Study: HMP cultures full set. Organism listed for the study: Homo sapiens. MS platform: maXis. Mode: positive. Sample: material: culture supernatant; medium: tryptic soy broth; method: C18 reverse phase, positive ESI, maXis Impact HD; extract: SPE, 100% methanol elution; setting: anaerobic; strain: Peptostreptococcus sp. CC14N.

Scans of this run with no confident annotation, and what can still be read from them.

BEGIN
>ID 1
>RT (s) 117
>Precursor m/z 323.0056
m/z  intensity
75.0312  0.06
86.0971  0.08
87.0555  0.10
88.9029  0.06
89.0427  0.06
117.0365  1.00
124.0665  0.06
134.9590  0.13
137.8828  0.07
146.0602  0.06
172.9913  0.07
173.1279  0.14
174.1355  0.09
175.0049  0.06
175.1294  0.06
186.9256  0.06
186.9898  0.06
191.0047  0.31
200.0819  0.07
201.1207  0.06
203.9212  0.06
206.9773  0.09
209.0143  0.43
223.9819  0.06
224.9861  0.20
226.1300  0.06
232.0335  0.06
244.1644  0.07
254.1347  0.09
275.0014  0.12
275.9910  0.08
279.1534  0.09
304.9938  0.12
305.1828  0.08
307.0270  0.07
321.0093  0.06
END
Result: Tentative formulas, best first: C7H13N2NaO7PS+ (65% of fragment height). Losses from the precursor: H2O to 304.9938, CH4S to 275.0014. Fragments with one fitting formula: 87.0555 C3H7N2O+, 86.0971 C5H12N+.

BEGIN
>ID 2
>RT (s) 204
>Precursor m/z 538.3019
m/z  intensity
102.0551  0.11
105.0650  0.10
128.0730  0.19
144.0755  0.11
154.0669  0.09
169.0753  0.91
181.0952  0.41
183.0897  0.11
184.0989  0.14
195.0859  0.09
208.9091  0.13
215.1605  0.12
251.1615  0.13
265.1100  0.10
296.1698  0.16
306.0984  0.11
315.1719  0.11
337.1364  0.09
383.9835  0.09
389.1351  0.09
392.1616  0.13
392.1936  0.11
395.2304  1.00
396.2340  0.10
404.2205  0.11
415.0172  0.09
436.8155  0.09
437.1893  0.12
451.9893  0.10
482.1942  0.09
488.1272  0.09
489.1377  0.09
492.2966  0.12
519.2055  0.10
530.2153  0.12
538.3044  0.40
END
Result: Tentative formulas, best first: C29H40N5O5+ (83% of fragment height). Losses from the precursor: CH2O2 to 492.2966. Fragments with one fitting formula: 144.0755 C5H10N3O2+, 105.0650 C3H9N2O2+, 102.0551 C4H8NO2+.

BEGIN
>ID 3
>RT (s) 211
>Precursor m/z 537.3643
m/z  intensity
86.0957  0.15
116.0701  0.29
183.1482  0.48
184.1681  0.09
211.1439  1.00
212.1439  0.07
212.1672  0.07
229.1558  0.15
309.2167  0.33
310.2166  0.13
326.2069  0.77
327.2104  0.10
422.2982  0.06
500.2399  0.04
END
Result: Tentative formulas, best first: C26H54N2O7P+ (83% of fragment height). Fragments with one fitting formula: 116.0701 C5H10NO2+, 86.0957 C5H12N+. Possible markers: 86.0957 (leucine or isoleucine immonium).

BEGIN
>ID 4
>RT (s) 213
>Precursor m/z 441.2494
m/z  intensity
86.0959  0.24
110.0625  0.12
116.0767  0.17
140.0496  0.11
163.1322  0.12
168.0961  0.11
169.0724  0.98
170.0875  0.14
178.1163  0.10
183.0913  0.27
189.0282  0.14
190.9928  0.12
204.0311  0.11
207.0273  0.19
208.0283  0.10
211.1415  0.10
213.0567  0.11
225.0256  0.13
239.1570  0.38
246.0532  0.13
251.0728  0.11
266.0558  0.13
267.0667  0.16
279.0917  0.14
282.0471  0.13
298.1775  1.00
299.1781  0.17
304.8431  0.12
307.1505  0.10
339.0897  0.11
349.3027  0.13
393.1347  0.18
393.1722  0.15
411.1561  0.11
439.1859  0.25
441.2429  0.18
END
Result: C24H33N4O4+; most likely C24H32N4O4 as [M+H]+. No structure assigned. This scan alone may not settle the call. Confidence 0.80.
Annotated peaks: 86.0959 = C5H12N+; 140.0496 = C10H6N+; 163.1322 = C8H19O3+; 168.0961 = C4H14N3O4+; 169.0724 = C6H9N4O2+; 183.0913 = C12H11N2+; 189.0282 = C9H5N2O3+; 207.0273 = C8H5N3O4+•; 266.0558 = C16H10O4+•

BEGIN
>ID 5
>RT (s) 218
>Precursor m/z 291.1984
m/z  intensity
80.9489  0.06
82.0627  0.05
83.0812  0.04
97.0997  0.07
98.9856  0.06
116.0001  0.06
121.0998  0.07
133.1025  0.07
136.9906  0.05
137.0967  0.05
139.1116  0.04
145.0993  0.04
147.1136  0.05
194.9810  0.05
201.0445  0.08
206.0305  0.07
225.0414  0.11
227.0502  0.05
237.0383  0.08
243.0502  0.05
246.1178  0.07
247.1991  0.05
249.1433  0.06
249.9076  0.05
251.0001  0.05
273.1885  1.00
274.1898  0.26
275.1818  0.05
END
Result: Best ion formula, uncertain: C15H31O3S+. Confidence 0.57.
Annotated peaks: 97.0997 = C7H13+ (C8H18O3S lost); 121.0998 = C9H13+ (C6H18O3S lost); 137.0967 = C9H13O+ (C6H18O2S lost); 139.1116 = C9H15O+ (C6H16O2S lost); 273.1885 = C15H29O2S+ (H2O lost)

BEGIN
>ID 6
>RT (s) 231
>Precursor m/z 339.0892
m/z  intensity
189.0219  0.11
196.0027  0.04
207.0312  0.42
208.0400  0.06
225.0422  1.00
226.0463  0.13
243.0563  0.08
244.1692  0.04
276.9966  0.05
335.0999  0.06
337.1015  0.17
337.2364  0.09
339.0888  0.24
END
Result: Reads as siloxane background ion. Confidence 0.95.

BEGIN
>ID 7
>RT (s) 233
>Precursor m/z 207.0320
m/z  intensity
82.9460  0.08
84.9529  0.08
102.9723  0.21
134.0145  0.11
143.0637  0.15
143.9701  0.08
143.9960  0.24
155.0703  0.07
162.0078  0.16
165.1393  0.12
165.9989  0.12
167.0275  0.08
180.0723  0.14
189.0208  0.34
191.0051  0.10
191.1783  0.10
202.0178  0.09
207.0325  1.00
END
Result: Losses from the precursor: H2O to 189.0208.

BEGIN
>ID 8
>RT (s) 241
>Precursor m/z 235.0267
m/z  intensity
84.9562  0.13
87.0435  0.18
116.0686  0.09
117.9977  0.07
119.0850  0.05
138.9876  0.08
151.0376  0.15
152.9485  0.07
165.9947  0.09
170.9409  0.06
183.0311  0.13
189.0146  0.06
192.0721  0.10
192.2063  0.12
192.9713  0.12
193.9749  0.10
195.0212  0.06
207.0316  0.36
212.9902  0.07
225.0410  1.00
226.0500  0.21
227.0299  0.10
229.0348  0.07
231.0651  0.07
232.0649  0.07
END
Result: Losses from the precursor: CO to 207.0316. Fragments with one fitting formula: 87.0435 C4H7O2+.
